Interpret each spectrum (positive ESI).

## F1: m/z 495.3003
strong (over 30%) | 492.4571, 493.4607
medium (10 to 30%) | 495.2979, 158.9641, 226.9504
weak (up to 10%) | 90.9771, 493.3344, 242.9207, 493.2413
Ion formula C29H45NaO3P+; adduct and structure open. Another ion of the same compound would help confirm this. Much of the strong signal is not assigned to this ion. RT = 9.3 min

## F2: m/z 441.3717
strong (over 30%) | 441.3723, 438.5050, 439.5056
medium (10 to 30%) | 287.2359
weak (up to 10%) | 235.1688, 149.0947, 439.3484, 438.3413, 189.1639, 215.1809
Ion formula C30H49O2+; adduct and structure open. RT = 8.9 min

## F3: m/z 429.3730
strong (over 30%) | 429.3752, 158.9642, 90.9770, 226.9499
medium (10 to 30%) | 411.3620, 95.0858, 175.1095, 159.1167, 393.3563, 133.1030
Ion formula C29H49O2+; adduct and structure open. This scan alone may not settle the call. RT = 9.5 min

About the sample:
Organism: Homo sapiens
Acquired on: impact
Material: Urine
Method: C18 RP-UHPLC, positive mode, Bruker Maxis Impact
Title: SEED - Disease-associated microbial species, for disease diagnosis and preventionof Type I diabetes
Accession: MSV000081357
